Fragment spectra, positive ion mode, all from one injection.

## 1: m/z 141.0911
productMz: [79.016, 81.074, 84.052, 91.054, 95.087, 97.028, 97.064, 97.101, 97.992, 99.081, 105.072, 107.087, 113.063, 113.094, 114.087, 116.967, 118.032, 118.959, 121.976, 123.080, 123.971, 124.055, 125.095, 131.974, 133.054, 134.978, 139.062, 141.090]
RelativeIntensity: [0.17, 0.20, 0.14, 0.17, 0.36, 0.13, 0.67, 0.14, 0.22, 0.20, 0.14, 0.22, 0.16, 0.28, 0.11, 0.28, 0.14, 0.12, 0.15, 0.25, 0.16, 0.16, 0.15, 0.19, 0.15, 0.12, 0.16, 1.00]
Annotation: Composition C8H13O2+; not identified further. A better scan would help confirm this. RT 1.9 min.

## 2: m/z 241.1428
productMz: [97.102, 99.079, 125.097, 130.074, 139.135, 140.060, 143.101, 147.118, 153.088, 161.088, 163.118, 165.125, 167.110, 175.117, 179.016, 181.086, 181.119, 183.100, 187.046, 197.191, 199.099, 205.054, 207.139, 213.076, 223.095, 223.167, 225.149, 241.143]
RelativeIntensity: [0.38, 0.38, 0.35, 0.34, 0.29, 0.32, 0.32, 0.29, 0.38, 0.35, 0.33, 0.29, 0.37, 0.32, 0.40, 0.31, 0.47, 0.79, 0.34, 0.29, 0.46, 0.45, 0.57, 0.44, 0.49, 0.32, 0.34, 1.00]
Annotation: Ion formula probably C13H21O4+. A better scan would help confirm this. Much of the strong signal is not assigned to this ion. RT 2.0 min.

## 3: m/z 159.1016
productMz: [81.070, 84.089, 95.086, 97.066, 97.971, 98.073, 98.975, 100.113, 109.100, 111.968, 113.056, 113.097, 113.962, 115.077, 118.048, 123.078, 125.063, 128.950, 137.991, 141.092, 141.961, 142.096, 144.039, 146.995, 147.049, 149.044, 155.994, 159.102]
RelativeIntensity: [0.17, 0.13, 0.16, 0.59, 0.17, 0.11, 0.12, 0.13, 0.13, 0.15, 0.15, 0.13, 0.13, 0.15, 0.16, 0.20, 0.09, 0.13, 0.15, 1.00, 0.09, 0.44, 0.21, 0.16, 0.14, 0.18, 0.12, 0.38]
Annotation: Likely formula C8H14O3 ([M+H]+, ion C8H15O3+). RT 1.9 min.

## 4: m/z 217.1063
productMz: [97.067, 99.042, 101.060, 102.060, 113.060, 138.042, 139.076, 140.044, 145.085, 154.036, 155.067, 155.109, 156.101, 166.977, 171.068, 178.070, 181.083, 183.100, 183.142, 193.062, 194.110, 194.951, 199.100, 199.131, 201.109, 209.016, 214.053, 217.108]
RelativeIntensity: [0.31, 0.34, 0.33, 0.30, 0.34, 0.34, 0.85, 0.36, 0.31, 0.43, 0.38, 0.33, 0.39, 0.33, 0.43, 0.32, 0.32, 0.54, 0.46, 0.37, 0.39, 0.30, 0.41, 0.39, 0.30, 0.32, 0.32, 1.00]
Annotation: Ion formula probably C10H17O5+. A better scan would help confirm this. Much of the strong signal is not assigned to this ion. RT 2.0 min.

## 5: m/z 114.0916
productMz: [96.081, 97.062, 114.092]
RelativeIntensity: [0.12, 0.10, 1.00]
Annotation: Likely formula C6H11NO ([M+H]+, ion C6H12NO+). A better scan would help confirm this. Estimated probability 0.83. RT 2.0 min.
Candidates for C6H11NO [M+H]+, with the chance of each: 6-iminohexan-3-one, CCC(=O)CCC=N: 0.04 | 5-aminohex-3-en-2-one, CC(=O)C=CC(C)N: 0.03 | 6-aminohex-3-en-2-one, CC(=O)C=CCCN: 0.03 | something else: 0.90
Assigned peaks: m/z 114.092 C6H12NO+ (precursor) | m/z 96.081 C6H10N+ (H2O lost)

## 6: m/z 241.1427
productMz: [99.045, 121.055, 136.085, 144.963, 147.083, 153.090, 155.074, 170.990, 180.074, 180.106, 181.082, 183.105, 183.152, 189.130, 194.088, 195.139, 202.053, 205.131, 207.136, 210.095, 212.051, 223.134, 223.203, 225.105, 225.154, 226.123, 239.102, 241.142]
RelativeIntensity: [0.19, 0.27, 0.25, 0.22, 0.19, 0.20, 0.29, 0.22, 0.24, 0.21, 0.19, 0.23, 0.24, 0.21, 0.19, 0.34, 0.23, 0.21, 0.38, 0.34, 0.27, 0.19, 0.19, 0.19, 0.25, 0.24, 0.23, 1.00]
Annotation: Ion formula probably C13H21O4+. A better scan would help confirm this. Much of the strong signal is not assigned to this ion. RT 1.9 min.

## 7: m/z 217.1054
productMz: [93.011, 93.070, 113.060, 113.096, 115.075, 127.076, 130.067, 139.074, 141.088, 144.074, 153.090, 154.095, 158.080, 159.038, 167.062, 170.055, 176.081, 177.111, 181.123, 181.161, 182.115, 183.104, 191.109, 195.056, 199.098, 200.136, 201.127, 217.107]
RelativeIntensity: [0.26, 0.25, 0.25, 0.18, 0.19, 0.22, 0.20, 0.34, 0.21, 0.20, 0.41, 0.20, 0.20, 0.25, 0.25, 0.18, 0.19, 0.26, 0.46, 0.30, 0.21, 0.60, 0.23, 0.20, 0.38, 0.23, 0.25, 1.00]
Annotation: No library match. No confident formula. Neutral losses: CH2O2 + H2O to 153.090. Fragments with one fitting formula: 170.055 C6H8N3O3+, 93.070 C7H9+. RT 2.0 min.

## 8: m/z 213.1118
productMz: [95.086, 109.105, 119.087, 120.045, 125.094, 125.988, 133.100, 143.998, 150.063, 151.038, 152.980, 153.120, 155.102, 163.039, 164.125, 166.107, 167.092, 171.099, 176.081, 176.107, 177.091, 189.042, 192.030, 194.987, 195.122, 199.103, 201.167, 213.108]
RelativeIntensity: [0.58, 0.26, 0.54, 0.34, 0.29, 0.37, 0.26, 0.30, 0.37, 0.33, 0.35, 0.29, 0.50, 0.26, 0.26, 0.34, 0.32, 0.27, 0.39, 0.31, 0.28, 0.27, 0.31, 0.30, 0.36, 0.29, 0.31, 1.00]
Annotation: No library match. No confident formula. Neutral losses: 2 H2O to 177.091. Fragments with one fitting formula: 95.086 C7H11+. RT 1.9 min.

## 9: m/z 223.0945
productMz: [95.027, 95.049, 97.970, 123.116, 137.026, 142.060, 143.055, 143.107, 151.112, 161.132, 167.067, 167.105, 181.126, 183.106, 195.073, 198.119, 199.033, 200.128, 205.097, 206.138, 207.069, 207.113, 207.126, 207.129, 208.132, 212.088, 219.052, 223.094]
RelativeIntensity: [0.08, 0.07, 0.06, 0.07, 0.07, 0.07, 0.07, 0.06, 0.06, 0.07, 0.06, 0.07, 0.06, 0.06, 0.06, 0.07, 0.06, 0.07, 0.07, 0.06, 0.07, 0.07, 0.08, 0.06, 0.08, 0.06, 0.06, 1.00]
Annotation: Ion formula probably C10H16NaO4+. A better scan would help confirm this. RT 2.0 min.

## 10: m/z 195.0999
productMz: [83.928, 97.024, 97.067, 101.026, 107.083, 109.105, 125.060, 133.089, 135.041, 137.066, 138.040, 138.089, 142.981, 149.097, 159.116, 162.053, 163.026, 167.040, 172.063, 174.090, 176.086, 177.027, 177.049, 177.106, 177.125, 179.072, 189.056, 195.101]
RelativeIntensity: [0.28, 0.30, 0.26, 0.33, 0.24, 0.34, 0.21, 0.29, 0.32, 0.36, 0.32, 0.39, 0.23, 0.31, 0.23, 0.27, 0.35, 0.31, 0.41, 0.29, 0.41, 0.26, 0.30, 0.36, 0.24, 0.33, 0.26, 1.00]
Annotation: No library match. No confident formula. Fragments with one fitting formula: 125.060 C7H9O2+. RT 2.0 min.

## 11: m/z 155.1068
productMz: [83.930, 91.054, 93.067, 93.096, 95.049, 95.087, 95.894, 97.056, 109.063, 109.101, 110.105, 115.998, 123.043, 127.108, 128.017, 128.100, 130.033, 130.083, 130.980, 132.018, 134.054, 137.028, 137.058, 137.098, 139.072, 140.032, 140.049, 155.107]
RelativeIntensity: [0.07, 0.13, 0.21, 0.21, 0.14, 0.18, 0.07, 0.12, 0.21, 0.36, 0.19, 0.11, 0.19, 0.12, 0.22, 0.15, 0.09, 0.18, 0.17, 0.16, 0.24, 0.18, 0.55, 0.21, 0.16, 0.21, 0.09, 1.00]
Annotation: Composition C9H15O2+; not identified further. Much of the strong signal is not assigned to this ion. RT 1.9 min.

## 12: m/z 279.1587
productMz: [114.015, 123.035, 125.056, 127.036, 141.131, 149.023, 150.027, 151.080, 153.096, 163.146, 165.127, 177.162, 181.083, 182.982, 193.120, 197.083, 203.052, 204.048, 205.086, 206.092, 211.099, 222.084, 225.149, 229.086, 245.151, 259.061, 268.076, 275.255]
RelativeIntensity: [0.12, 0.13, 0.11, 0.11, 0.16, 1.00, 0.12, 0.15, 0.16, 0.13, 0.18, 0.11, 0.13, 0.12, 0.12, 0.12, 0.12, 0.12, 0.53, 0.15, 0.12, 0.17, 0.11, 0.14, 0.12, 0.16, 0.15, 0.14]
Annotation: Tentatively Dibutyl phthalate, CCCCOC(=O)c1ccccc1C(=O)OCCCC or a related isomer (C16H22O4, [M+H]+). Much of the strong signal is not assigned to this ion. RT 2.0 min.

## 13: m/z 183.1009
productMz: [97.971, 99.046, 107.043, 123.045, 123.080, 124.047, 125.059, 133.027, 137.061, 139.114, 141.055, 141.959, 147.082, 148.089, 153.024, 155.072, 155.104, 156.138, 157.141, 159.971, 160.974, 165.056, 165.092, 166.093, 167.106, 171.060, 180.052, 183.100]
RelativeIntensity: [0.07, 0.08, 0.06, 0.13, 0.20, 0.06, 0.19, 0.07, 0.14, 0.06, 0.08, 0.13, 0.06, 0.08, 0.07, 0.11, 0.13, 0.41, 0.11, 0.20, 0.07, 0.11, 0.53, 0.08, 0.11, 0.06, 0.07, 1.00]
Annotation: Ion formula probably C10H15O3+. RT 1.9 min.

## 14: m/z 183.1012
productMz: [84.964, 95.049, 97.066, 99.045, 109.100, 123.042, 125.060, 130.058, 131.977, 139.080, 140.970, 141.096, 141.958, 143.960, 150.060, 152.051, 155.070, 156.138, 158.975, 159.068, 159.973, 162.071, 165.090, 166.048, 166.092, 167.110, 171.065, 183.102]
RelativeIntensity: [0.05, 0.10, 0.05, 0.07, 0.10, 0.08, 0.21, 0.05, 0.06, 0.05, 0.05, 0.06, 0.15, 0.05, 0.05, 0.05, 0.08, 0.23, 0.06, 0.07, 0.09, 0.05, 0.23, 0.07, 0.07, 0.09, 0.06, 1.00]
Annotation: Composition C10H15O3+; not identified further. RT 2.0 min.

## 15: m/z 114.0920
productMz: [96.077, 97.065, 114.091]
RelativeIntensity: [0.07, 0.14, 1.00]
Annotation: Composition C6H12NO+; not identified further. A better scan would help confirm this. Estimated probability 0.97. RT 2.0 min.
Assigned peaks: m/z 114.091 C6H12NO+ (precursor) | m/z 97.065 C6H9O+ (NH3 lost)

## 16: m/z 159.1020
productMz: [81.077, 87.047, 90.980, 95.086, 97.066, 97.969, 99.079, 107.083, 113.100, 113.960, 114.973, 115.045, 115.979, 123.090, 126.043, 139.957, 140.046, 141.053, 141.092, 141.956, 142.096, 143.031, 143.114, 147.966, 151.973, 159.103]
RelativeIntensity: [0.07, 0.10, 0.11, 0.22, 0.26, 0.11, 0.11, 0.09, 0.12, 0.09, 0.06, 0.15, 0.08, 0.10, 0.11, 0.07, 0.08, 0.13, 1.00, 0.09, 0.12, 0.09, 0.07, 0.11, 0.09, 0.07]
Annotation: Likely formula C8H14O3 ([M+H]+, ion C8H15O3+). Estimated probability 0.75. RT 1.9 min.
Assigned peaks: m/z 159.103 C8H15O3+ (precursor) | m/z 141.092 C8H13O2+ (H2O lost) | m/z 99.079 C6H11O+ (C2H4O2 lost) | m/z 97.066 C6H9O+ (C2H6O2 lost) | m/z 95.086 C7H11+ (CH2O2 + H2O lost)

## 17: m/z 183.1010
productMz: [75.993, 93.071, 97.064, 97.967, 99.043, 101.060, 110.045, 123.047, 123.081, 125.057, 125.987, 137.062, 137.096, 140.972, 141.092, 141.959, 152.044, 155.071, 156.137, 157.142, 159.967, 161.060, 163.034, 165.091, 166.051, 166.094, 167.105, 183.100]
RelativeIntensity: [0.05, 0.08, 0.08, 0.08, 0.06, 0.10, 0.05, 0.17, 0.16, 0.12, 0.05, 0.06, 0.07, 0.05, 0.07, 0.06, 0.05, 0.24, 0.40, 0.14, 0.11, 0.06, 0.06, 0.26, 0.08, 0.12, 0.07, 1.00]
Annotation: Ion formula probably C10H15O3+. RT 2.0 min.

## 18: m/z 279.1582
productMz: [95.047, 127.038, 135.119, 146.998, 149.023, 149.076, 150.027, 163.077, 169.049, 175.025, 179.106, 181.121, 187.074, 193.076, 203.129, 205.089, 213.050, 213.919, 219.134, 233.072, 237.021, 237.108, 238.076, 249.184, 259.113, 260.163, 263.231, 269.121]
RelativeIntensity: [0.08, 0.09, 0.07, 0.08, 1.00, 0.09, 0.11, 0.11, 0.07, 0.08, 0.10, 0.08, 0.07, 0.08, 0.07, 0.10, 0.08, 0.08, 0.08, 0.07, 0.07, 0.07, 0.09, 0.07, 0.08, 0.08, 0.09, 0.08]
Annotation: Ion formula probably C16H23O4+. Estimated probability 0.66. RT 1.9 min.
Candidates for C16H22O4 [M+H]+, with the chance of each: Dibutyl phthalate, CCCCOC(=O)c1ccccc1C(=O)OCCCC: 0.09 | 2-O-butan-2-yl 1-O-butyl benzene-1,2-dicarboxylate, CCCCOC(=O)c1ccccc1C(=O)OC(C)CC: 0.03 | something else: 0.88
Assigned peaks: m/z 203.129 C10H19O4+ (C6H4 lost) | m/z 179.106 C11H15O2+ | m/z 169.049 C8H9O4+ | m/z 149.023 C8H5O3+ | m/z 127.038 C6H7O3+

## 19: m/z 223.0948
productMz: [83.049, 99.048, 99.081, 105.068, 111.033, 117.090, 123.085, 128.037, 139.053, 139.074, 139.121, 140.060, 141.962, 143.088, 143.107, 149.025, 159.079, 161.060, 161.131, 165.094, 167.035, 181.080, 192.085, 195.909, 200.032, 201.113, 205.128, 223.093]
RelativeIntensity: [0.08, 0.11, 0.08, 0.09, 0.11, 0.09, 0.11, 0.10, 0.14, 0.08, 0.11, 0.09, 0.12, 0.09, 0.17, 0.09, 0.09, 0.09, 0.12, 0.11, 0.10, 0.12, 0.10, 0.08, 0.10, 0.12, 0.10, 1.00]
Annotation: Ion formula probably C10H16NaO4+. RT 2.0 min.

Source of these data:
Listed for the study as a whole: Homo sapiens, environmental samples
MS platform: maXis
Preparation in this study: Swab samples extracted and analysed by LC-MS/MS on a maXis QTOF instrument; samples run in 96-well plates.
Material: house wall surface
Title: Amazon skin and environmental samples
Tags: Amazon, skin, environment
